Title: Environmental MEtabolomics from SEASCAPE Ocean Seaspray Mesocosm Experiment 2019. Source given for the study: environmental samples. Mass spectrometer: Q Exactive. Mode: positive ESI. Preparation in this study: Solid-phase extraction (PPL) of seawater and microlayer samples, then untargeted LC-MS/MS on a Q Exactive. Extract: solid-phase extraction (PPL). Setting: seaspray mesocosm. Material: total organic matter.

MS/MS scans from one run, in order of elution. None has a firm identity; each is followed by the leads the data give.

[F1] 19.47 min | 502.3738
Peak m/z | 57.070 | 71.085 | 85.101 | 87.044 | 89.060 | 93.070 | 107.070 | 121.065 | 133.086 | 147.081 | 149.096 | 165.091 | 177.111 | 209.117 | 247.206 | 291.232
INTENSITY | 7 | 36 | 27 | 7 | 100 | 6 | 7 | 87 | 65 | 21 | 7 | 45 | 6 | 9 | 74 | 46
assignment | C4H9+ | C5H11+ | C6H13+ | C4H7O2+ | - | C7H9+ | C4H11O3+ | C8H9O+ | - | C10H11O+ | C10H13O+ | C10H13O2+ | - | C12H17O3+ | C17H27O+ | -
Interpretation: [M+NH4]+ of C27H48O7; a weak lead is CCCCCCCCCc1ccc(OCCOCCOCCOCCOCCOCCO)cc1 or something close to it. Class: Phenol ethers. Confidence 0.52.
Chance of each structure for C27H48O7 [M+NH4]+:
  CCCCCCCCCc1ccc(OCCOCCOCCOCCOCCOCCO)cc1 41%
  CCCCCCC(C)(C)c1ccc(OCCOCCOCCOCCOCCOCCO)cc1 15%
  CCCCCCCCCc1ccccc1OCCOCCOCCOCCOCCOCCO 5%
  other 39%

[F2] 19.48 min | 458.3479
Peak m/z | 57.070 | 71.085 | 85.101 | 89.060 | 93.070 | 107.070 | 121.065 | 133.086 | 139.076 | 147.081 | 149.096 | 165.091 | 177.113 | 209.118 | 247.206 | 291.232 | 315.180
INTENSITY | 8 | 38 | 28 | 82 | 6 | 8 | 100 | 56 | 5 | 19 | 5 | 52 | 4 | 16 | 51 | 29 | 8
assignment | C4H9+ | C5H11+ | C6H13+ | - | C7H9+ | C4H11O3+ | C8H9O+ | - | C8H11O2+ | C10H11O+ | C10H13O+ | C10H13O2+ | - | C12H17O3+ | C17H27O+ | - | C16H27O6+
Interpretation: [M+NH4]+ of C25H44O6; a weak lead is CCCCCCCCCc1ccc(OCCOCCOCCOCCOCCO)cc1 or something close to it. Class: Benzene and substituted derivatives. Confidence 0.51.
Chance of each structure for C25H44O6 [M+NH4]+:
  CCCCCCCCCc1ccc(OCCOCCOCCOCCOCCO)cc1 17%
  CCCCCCC(C)(C)c1ccc(OCCOCCOCCOCCOCCO)cc1 13%
  other 70%

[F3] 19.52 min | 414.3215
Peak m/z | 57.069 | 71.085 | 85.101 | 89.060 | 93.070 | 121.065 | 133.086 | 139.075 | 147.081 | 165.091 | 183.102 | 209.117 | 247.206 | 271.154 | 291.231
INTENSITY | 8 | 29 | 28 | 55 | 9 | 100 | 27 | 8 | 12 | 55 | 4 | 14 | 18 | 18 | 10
assignment | C4H9+ | C5H11+ | C6H13+ | - | C7H9+ | C8H9O+ | - | C8H11O2+ | C10H11O+ | C10H13O2+ | C10H15O3+ | C12H17O3+ | - | C14H23O5+ | -
Interpretation: [M+NH4]+ of C23H40O5; a weak lead is nonoxynol 4, CCCCCCCCCc1ccc(OCCOCCOCCOCCO)cc1 or something close to it. Confidence 0.51.
Chance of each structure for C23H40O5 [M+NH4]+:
  CCCCCCC(C)(C)c1ccc(OCCOCCOCCOCCO)cc1 30%
  nonoxynol 4, CCCCCCCCCc1ccc(OCCOCCOCCOCCO)cc1 15%
  other 55%

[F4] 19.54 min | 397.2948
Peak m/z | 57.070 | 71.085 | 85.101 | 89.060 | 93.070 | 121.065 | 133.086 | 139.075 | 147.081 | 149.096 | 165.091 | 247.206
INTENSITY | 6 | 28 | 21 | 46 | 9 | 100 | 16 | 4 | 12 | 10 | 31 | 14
assignment | C4H9+ | C5H11+ | C6H13+ | - | C7H9+ | C8H9O+ | - | C8H11O2+ | C10H11O+ | C10H13O+ | C10H13O2+ | C17H27O+
Interpretation: [M+H]+ of C23H40O5; a weak lead is nonoxynol 4, CCCCCCCCCc1ccc(OCCOCCOCCOCCO)cc1 or something close to it. Confidence 0.51.
Chance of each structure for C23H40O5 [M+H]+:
  CCCCCCC(C)(C)c1ccc(OCCOCCOCCOCCO)cc1 17%
  nonoxynol 4, CCCCCCCCCc1ccc(OCCOCCOCCOCCO)cc1 15%
  other 68%

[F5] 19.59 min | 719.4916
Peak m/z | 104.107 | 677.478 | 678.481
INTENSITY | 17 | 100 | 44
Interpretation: Best ion formula, uncertain: C36H72NaO12+. Another ion of the same compound would help confirm this.

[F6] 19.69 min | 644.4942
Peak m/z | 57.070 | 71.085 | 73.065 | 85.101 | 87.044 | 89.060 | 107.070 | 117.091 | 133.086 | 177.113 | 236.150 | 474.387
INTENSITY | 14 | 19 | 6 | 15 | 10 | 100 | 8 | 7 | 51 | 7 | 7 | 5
assignment | C4H9+ | C5H11+ | C4H9O+ | C6H13+ | C4H7O2+ | C4H9O2+ | C4H11O3+ | C6H13O2+ | C6H13O3+ | C8H17O4+ | - | -
Interpretation: [M+NH4]+ of C32H66O11; a weak lead is CCCCCCCCCCCCOCCOCCOCCOCCOCCOCCOCCOCCOCCOCCO or something close to it. Class: Organooxygen compounds. Confidence 0.52.
Chance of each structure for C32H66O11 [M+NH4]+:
  CCCCCCCCCCCCOCCOCCOCCOCCOCCOCCOCCOCCOCCOCCO 49%
  other 51%

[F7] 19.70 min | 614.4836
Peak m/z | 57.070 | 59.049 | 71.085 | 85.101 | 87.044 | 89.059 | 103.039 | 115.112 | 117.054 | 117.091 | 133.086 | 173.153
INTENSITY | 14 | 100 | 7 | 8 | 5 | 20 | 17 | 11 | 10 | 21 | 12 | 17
assignment | C4H9+ | C3H7O+ | C5H11+ | C6H13+ | C4H7O2+ | C4H9O2+ | C4H7O3+ | C7H15O+ | C5H9O3+ | C6H13O2+ | C6H13O3+ | C10H21O2+
Interpretation: [M+NH4]+ of C31H64O10; a weak lead is CCCCCCCCCCCCCOCCOCCOCCOCCOCCOCCOCCOCCOCCO or something close to it. Class: Organooxygen compounds. Confidence 0.52.
Chance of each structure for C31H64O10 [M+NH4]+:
  CCCCCCCCCCCCCOCCOCCOCCOCCOCCOCCOCCOCCOCCO 9%
  CCCCCCCCCCOCC(C)OCC(C)OCC(C)OCCOCCOCCOCCOCCOCCO 7%
  CCCCCCCOCC(C)OCC(C)OCC(C)OCC(C)OCC(C)OCC(C)OCCOCCOCCO (in silico) 5%
  other 79%

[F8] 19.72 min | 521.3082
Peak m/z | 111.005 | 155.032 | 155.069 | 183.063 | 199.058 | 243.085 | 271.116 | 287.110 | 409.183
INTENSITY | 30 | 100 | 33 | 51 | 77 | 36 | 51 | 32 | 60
assignment | C3H4NaO3+ | C5H8NaO4+ | C6H12NaO3+ | C7H12NaO4+ | C7H12NaO5+ | C9H16NaO6+ | C11H20NaO6+ | C11H20NaO7+ | C19H30NaO8+
Interpretation: Best ion formula, uncertain: C27H46NaO8+. This scan alone may not settle the call. Confidence 0.75.

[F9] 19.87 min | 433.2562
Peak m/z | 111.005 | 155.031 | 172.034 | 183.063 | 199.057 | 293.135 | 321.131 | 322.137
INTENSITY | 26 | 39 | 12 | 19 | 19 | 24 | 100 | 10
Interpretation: Ranked ion formulas (unconfirmed): C23H38NaO6+ 0.20. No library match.

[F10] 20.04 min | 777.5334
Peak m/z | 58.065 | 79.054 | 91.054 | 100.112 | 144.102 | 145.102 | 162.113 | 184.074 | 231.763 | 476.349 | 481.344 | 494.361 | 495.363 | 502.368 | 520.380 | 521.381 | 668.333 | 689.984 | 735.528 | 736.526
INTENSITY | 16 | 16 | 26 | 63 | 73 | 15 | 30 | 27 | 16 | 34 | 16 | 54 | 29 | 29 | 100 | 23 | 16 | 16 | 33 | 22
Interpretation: Best ion formula, uncertain: C39H78NaO13+. Another ion of the same compound would help confirm this.

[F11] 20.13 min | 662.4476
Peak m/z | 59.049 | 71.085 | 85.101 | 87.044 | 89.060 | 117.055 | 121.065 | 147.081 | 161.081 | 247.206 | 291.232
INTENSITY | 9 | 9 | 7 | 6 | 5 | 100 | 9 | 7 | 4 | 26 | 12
assignment | C3H7O+ | C5H11+ | C6H13+ | C4H7O2+ | C4H9O2+ | C5H9O3+ | C8H9O+ | C10H11O+ | C7H13O4+ | C17H27O+ | C19H31O2+
Interpretation: [M+NH4]+ of C34H60O11; a weak lead is CCCCCCCCCc1ccc(OCCOCCOCCOCCOCCOCCOCCOCCOCC(=O)OC)cc1 or something close to it. Confidence 0.53.
Chance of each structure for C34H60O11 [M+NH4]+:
  CCCCCCCCCc1ccc(OCCOCCOCCOCCOCCOCCOCCOCCOCC(=O)OC)cc1 40%
  CCCCCCCCCc1ccc(OCCOCCOCCOCCOCCOCCOCCOCCOCCC(=O)O)cc1 5%
  CCC(C)(C)CC(C)(C)c1ccc(OCCOCCOCCOCCOCCOCCOCCOCCOCC(=O)OC)cc1 (in silico) 3%
  other 52%

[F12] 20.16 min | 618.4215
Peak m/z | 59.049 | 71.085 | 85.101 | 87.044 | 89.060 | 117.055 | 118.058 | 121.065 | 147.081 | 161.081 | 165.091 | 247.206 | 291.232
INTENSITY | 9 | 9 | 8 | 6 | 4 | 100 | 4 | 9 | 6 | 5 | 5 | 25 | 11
assignment | C3H7O+ | C5H11+ | C6H13+ | C4H7O2+ | C4H9O2+ | C5H9O3+ | - | C8H9O+ | C10H11O+ | C7H13O4+ | C10H13O2+ | C17H27O+ | C19H31O2+
Interpretation: [M+NH4]+ of C32H56O10; a weak lead is CCCCCCCCCc1ccc(OCCOCCOCCOCCOCCOCCOCCOCC(=O)OC)cc1 or something close to it. Confidence 0.53.
Chance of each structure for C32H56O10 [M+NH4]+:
  CCCCCCCCCc1ccc(OCCOCCOCCOCCOCCOCCOCCOCC(=O)OC)cc1 35%
  CCCCCCCCCc1ccc(OCCOCCOCCOCCOCCOCCOCCOCCC(=O)O)cc1 7%
  other 58%

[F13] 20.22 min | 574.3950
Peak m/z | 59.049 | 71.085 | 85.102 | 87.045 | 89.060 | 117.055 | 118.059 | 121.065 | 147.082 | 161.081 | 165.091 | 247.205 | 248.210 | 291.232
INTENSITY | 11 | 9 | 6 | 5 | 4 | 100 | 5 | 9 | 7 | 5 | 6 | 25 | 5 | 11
assignment | C3H7O+ | C5H11+ | C6H13+ | C4H7O2+ | C4H9O2+ | C5H9O3+ | - | C8H9O+ | - | C7H13O4+ | C10H13O2+ | C17H27O+ | - | C19H31O2+
Interpretation: [M+NH4]+ of C30H52O9; a weak lead is CCCCCCCCCc1ccc(OCCOCCOCCOCCOCCOCCOCC(=O)OC)cc1 or something close to it. Class: Phenol ethers. Confidence 0.53.
Chance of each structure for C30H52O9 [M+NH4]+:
  CCCCCCCCCc1ccc(OCCOCCOCCOCCOCCOCCOCC(=O)OC)cc1 41%
  CCCCCCCCCc1ccc(OCCOCCOCCOCCOCCOCCOCCC(=O)O)cc1 19%
  other 40%

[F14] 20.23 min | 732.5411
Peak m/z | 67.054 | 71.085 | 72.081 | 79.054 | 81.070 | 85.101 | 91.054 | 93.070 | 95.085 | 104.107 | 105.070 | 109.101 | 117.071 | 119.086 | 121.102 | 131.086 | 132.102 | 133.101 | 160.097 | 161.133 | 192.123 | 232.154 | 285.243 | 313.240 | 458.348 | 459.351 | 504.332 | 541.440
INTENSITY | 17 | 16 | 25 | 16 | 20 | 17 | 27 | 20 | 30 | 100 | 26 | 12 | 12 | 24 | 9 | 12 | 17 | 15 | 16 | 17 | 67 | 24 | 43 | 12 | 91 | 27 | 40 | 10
assignment | C5H7+ | C5H11+ | C4H10N+ | C6H7+ | C6H9+ | C6H13+ | C7H7+ | C7H9+ | C7H11+ | C5H14NO+ | C8H9+ | C8H13+ | C9H9+ | C9H11+ | C9H13+ | C10H11+ | C6H14NO2+ | C10H13+ | C7H14NO3+ | C12H17+ | C8H18NO4+ | C11H22NO4+ | C17H33O3+ | C21H31NO+• | C25H48NO6+ | - | C29H46NO6+ | -
Interpretation: Ion C43H74NO8+, likely [M+H]+ of C43H73NO8; structure open. Confidence 0.75.

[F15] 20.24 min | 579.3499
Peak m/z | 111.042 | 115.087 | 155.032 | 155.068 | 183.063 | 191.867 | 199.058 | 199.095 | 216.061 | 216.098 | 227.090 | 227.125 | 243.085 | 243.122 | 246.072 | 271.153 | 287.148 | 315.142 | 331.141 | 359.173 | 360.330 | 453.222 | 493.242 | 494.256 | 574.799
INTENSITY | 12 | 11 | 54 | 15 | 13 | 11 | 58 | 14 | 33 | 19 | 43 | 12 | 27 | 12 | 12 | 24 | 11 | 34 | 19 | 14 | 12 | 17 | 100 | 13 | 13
assignment | C4H8NaO2+ | - | C5H8NaO4+ | C6H12NaO3+ | C7H12NaO4+ | - | C7H12NaO5+ | C8H16NaO4+ | - | - | - | C10H20NaO4+ | C9H16NaO6+ | C12H19O5+ | - | C14H23O5+ | - | C13H24NaO7+ | - | - | - | - | C24H38NaO9+ (C6H14 lost) | - | -
Interpretation: [M+Na]+ of C30H52O9; a weak lead is CCCCCCCCCc1ccc(OCCOCCOCCOCCOCCOCCOCC(=O)OC)cc1 or something close to it. Class: Phenol ethers. Another ion of the same compound would help confirm this. Confidence 0.52.

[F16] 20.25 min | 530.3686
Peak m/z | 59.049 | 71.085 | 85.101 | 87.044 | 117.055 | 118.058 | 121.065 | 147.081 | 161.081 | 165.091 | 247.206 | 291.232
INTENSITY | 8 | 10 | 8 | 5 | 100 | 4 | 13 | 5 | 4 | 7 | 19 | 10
assignment | C3H7O+ | C5H11+ | C6H13+ | C4H7O2+ | C5H9O3+ | - | C8H9O+ | C10H11O+ | C7H13O4+ | C10H13O2+ | C17H27O+ | C19H31O2+
Interpretation: [M+NH4]+ of C28H48O8; a weak lead is CCCCCCCCCc1ccc(OCCOCCOCCOCCOCCOCC(=O)OC)cc1 or something close to it. Confidence 0.51.
Chance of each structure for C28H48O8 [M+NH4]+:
  CCCCCCCCCc1ccc(OCCOCCOCCOCCOCCOCC(=O)OC)cc1 27%
  CCCCCCC(C)(C)c1ccc(OCCOCCOCCOCCOCCOCC(=O)OC)cc1 (in silico) 9%
  other 64%

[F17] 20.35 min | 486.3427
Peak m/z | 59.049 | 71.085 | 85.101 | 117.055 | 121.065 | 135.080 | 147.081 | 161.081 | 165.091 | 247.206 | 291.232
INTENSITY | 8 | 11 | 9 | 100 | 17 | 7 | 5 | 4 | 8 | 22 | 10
assignment | C3H7O+ | C5H11+ | C6H13+ | C5H9O3+ | C8H9O+ | C9H11O+ | C10H11O+ | C7H13O4+ | C10H13O2+ | C17H27O+ | C19H31O2+
Interpretation: [M+NH4]+ of C26H44O7; a weak lead is CCCCCCCCCc1ccc(OCCOCCOCCOCCOCC(=O)OC)cc1 or something close to it. Confidence 0.52.
Chance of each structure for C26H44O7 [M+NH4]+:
  CCCCCCCCCc1ccc(OCCOCCOCCOCCOCC(=O)OC)cc1 27%
  other 73%

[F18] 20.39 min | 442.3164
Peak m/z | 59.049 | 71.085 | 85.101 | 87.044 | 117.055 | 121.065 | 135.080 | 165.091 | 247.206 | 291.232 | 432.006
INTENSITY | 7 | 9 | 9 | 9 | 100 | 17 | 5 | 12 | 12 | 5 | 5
assignment | C3H7O+ | C5H11+ | C6H13+ | C4H7O2+ | C5H9O3+ | C8H9O+ | C9H11O+ | C10H13O2+ | C17H27O+ | C19H31O2+ | -
Interpretation: [M+NH4]+ of C24H40O6; a weak lead is CCCCCCCCCc1ccc(OCCOCCOCCOCC(=O)OC)cc1 or something close to it. Class: Phenol ethers. Confidence 0.52.
Chance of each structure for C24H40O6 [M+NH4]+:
  CCCCCCCCCc1ccc(OCCOCCOCCOCC(=O)OC)cc1 43%
  CCCCCCC(C)(C)c1ccc(OCCOCCOCCOCC(=O)OC)cc1 (in silico) 4%
  other 53%

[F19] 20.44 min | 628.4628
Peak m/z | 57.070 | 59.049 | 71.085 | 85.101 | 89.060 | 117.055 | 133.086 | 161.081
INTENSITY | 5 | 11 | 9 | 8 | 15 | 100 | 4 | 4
assignment | C4H9+ | C3H7O+ | C5H11+ | C6H13+ | C4H9O2+ | C5H9O3+ | C6H13O3+ | C7H13O4+
Interpretation: [M+NH4]+ of C31H62O11; a weak lead is CCCCCCCCCCCCOCCOCCOCCOCCOCCOCCOCCOCCOCC(=O)OC or something close to it. Class: Carboxylic acids and derivatives. Confidence 0.66.
Chance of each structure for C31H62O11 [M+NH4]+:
  CCCCCCCCCCCCOCCOCCOCCOCCOCCOCCOCCOCCOCC(=O)OC 66%
  other 34%
